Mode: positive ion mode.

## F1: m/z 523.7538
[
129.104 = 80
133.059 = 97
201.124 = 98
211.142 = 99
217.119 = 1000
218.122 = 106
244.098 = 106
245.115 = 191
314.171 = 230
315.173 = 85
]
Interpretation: Fragments with one fitting formula: 129.104 C6H13N2O+. No confident formula. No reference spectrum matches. Elutes at 156 s.

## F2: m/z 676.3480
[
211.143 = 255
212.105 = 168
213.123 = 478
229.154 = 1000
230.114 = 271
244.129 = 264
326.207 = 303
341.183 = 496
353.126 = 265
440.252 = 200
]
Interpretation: No confident formula. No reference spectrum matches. Elutes at 239 s.

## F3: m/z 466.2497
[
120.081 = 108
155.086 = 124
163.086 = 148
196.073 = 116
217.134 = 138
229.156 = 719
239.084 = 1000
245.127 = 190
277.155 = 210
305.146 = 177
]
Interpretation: No confident formula. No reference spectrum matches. Elutes at 257 s.

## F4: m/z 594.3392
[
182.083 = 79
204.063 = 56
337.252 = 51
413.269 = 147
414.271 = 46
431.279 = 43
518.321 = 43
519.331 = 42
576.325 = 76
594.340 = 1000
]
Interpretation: Likely Tyr-CA, CC(CCC(=O)NC(Cc1ccc(O)cc1)C(=O)O)C1CCC2C3C(O)CC4CC(O)CCC4(C)C3CC(O)C12C or a close isomer (C33H49NO7, [M+Na]+). Elutes at 301 s.
Structure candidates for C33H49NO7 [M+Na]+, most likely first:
Tyr-CA, CC(CCC(=O)NC(Cc1ccc(O)cc1)C(=O)O)C1CCC2C3C(O)CC4CC(O)CCC4(C)C3CC(O)C12C 0.25
not listed 0.75
Assigned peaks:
576.325 C33H47NNaO6+ (H2O lost)
594.340 precursor

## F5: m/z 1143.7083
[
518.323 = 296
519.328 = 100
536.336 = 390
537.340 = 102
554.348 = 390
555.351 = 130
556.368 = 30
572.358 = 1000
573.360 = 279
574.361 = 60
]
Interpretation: Ion formula C66H99N2O14+; adduct and structure open. Some main peaks are unassigned, so the spectrum may be mixed. Elutes at 301 s.

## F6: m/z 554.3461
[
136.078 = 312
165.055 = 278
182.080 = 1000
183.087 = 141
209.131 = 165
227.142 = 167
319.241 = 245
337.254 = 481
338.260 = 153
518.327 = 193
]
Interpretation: Likely Tyr-CA, CC(CCC(=O)NC(Cc1ccc(O)cc1)C(=O)O)C1CCC2C3C(O)CC4CC(O)CCC4(C)C3CC(O)C12C or a close isomer (C33H49NO7, [M+H-H2O]+). Elutes at 302 s.
Structure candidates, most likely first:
Tyr-CA, CC(CCC(=O)NC(Cc1ccc(O)cc1)C(=O)O)C1CCC2C3C(O)CC4CC(O)CCC4(C)C3CC(O)C12C as [M+H-H2O]+ 0.32
CC(CCC(=O)NC(Cc1ccc(O)cc1)C(=O)O)C1C(O)CC2C3C(O)CC4CC(O)CCC4(C)C3CCC21C as [M+H-H2O]+ (in silico) 0.04
CC(CCC(=O)NC(Cc1ccc(O)cc1)C(=O)O)C1CCC2C3C=CC4CC(O)CCC4(C)C3CC(O)C12C as [M+H]+ (in silico) 0.03
not listed 0.61
Assigned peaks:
165.055 C9H9O3+
182.080 C9H12NO3+
183.087 C6H15O6+
209.131 C16H17+
227.142 C16H19O+
319.241 C24H31+
337.254 C24H33O+
518.327 C33H44NO4+ (2 H2O lost)

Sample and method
Instrument: maXis
Run details: time: 12 h; treatment: Tyrosocholic acid; setting: bioreactor
Dataset: Bile Acid Bioreactor Samples
